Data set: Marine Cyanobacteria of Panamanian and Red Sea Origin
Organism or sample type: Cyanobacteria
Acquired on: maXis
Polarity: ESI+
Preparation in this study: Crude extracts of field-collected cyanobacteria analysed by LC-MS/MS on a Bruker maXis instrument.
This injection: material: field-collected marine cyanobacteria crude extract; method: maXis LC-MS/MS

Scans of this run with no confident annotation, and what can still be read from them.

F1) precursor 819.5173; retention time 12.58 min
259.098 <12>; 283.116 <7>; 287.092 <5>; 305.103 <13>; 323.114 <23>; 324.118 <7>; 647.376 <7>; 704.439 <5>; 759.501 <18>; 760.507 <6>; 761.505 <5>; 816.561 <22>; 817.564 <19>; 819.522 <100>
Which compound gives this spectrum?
Ion C44H76NaO12+, likely [M+Na]+ of C44H76O12; structure open.
Fragment ions: 259.098 = C15H15O4+ | 647.376 = C34H56NaO10+ | 759.501 = C42H72NaO10+ loss of C2H4O2 | 819.522 = precursor

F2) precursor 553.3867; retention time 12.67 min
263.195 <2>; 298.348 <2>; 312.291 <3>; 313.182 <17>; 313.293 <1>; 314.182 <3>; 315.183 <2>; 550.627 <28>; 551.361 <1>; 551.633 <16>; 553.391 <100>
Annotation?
Tentative composition C30H58NaO5S+.

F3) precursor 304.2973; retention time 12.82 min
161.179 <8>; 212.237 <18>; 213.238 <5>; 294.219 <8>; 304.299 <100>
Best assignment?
Tentative composition C21H38N+.

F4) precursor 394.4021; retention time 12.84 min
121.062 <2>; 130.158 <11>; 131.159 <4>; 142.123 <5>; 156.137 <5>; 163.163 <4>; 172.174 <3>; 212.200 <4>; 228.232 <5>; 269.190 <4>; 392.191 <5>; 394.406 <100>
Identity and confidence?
Ion C26H52NO+, likely [M+H]+ of C26H51NO; structure open. A better scan would help confirm this.
Fragment ions: 130.158 = C8H20N+ | 142.123 = C8H16NO+ | 156.137 = C9H18NO+ | 212.200 = C13H26NO+ | 228.232 = C14H30NO+ | 394.406 = precursor
Chance of each structure for C26H51NO [M+H]+: N-octyloctadec-9-enamide, CCCCCCCCC=CCCCCCCCC(=O)NCCCCCCCC 0.38 | N,N-dibutyloctadec-9-enamide, CCCCCCCCC=CCCCCCCCC(=O)N(CCCC)CCCC 0.04 | other 0.58

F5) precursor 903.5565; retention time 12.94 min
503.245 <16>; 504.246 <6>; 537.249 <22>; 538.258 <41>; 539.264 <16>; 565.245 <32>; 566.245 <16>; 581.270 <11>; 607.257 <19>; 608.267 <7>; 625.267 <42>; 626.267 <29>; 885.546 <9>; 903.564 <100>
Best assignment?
Tentative composition C55H75N4O7+. Likely class: Tetrapyrroles and derivatives. A better scan would help confirm this.
Fragment ions: 537.249 = C32H33N4O4+ | 565.245 = C33H33N4O5+ | 607.257 = C35H35N4O6+ | 608.267 = C37H38NO7+ | 625.267 = C35H37N4O7+ | 885.546 = C55H73N4O6+ loss of H2O | 903.564 = precursor
Chance of each structure for C55H74N4O7 [M+H]+: C=Cc1c(C)c2cc3nc(c4c5nc(cc6[nH]c(cc1[nH]2)c(C)c6CC)C(C)=C5C(=O)OC4(O)C(=O)OC)C(CCC(=O)OCC=C(C)CCCC(C)CCCC(C)CCCC(C)C)C3C 0.34 | other 0.66

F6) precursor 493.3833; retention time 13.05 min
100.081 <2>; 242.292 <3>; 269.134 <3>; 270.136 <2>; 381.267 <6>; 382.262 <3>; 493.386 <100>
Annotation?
Tentative composition C28H54NaO5+. A better scan would help confirm this.

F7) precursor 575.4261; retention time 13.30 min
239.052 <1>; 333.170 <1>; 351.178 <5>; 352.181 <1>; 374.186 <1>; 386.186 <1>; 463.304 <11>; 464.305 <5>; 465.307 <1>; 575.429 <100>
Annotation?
Tentative composition C33H60NaO6+. A better scan would help confirm this.
Fragment ions: 239.052 = C9H12NaO6+ | 333.170 = C17H26NaO5+ | 351.178 = C17H28NaO6+ | 463.304 = C25H44NaO6+ | 575.429 = precursor

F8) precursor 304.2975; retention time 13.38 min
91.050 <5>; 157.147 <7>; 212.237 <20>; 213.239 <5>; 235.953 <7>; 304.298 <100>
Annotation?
The ion is C21H38N+.

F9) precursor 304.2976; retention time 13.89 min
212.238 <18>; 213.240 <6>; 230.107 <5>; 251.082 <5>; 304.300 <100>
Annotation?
Tentative composition C21H38N+.
Fragment ions: 212.238 = C14H30N+ loss of C7H8 | 304.300 = precursor

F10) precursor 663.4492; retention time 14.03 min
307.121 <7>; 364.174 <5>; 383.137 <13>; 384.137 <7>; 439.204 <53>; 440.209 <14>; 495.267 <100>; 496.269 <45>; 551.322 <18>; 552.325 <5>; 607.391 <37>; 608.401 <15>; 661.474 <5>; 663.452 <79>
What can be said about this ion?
Likely Tris(2,4-di-tert-butylphenyl)phosphate, CC(C)(C)c1ccc(OP(=O)(Oc2ccc(C(C)(C)C)cc2C(C)(C)C)Oc2ccc(C(C)(C)C)cc2C(C)(C)C)c(C(C)(C)C)c1 (C42H63O4P, [M+H]+). Likely class: Organic phosphoric acids and derivatives.
Fragment ions: 383.137 = C22H24O4P+ | 439.204 = C26H32O4P+ | 495.267 = C30H40O4P+ | 551.322 = C34H48O4P+ | 607.391 = C38H56O4P+ loss of C4H8 | 663.452 = precursor
Chance of each structure for C42H63O4P [M+H]+: Tris(2,4-di-tert-butylphenyl)phosphate, CC(C)(C)c1ccc(OP(=O)(Oc2ccc(C(C)(C)C)cc2C(C)(C)C)Oc2ccc(C(C)(C)C)cc2C(C)(C)C)c(C(C)(C)C)c1 0.73 | other 0.27

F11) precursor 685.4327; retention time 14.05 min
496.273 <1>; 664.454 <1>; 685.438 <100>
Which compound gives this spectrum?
Likely Tris(2,4-di-tert-butylphenyl)phosphate, CC(C)(C)c1ccc(OP(=O)(Oc2ccc(C(C)(C)C)cc2C(C)(C)C)Oc2ccc(C(C)(C)C)cc2C(C)(C)C)c(C(C)(C)C)c1 (C42H63O4P, [M+Na]+). Likely class: Organic phosphoric acids and derivatives. Another ion of the same compound would help confirm this.

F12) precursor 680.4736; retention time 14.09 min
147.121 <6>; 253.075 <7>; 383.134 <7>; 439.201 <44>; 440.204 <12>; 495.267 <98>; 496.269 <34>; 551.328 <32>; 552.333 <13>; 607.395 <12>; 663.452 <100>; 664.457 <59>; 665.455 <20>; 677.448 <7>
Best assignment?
Tentative composition C42H67NO4P+. Likely class: Organic phosphoric acids and derivatives.
Fragment ions: 439.201 = C26H32O4P+ | 495.267 = C30H40O4P+ | 551.328 = C34H48O4P+ | 607.395 = C38H56O4P+ loss of C4H11N | 663.452 = C42H64O4P+ loss of NH3 | 664.457 = C41H63NO4P+ loss of CH4

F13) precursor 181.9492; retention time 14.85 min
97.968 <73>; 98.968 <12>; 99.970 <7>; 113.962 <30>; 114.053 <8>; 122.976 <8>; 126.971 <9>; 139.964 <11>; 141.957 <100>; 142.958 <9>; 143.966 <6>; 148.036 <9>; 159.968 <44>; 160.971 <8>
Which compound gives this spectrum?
Reads as inorganic or metal-containing ion.
